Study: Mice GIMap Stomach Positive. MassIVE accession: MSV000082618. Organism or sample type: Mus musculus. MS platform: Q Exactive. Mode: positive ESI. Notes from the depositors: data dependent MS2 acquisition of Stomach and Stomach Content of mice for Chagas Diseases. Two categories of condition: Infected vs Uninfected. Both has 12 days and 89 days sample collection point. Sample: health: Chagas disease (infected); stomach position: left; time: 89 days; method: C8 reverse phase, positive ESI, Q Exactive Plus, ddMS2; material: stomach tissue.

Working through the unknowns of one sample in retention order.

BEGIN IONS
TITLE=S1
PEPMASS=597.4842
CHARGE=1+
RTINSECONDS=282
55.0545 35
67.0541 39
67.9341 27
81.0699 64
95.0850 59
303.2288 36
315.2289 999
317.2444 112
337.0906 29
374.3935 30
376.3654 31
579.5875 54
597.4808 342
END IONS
Ion C37H66NaO4+, likely [M+Na]+ of C37H66O4; structure open.
Assigned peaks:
  597.4808 = C37H66NaO4+ precursor
  317.2444 = C19H34NaO2+
  315.2289 = C19H32NaO2+
  95.0850 = C7H11+
  81.0699 = C6H9+

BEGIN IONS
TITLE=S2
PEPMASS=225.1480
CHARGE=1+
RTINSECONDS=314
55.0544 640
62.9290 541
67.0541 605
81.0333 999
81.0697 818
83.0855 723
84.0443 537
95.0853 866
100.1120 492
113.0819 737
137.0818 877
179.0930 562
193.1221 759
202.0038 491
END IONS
Mass differences fit CH4O to 193.1221. Fragments with one fitting formula: 100.1120 C6H14N+, 95.0853 C7H11+, 83.0855 C6H11+, 81.0697 C6H9+, 81.0333 C5H5O+, 67.0541 C5H7+, 55.0544 C4H7+.

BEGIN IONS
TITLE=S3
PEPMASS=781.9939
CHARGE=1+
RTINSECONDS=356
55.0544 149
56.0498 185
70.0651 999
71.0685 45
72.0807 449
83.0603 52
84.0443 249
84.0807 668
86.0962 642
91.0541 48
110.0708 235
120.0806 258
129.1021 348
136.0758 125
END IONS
Fragments with one fitting formula: 136.0758 C8H10NO+, 129.1021 C6H13N2O+, 120.0806 C8H10N+, 110.0708 C5H8N3+, 86.0962 C5H12N+, 84.0807 C5H10N+, 84.0443 C4H6NO+, 83.0603 C4H7N2+, 72.0807 C4H10N+, 70.0651 C4H8N+, 56.0498 C3H6N+, 55.0544 C4H7+. Often a marker: 120.0806 (phenylalanine immonium), 110.0708 (histidine immonium), 84.0807 (lysine or pipecolate immonium); isomers are possible.

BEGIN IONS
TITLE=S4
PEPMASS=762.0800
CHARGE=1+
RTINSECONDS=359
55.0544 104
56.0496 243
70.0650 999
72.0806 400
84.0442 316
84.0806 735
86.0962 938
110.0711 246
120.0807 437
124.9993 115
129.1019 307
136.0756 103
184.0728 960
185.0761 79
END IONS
Fragments with one fitting formula: 136.0756 C8H10NO+, 129.1019 C6H13N2O+, 120.0807 C8H10N+, 110.0711 C5H8N3+, 86.0962 C5H12N+, 84.0806 C5H10N+, 84.0442 C4H6NO+, 72.0806 C4H10N+, 70.0650 C4H8N+, 56.0496 C3H6N+, 55.0544 C4H7+. Often a marker: 120.0807 (phenylalanine immonium), 110.0711 (histidine immonium), 84.0806 (lysine or pipecolate immonium); isomers are possible.

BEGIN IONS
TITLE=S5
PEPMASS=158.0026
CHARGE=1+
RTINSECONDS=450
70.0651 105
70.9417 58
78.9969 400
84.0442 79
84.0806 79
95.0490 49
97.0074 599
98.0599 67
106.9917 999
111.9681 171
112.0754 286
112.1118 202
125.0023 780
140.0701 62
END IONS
Not annotated.
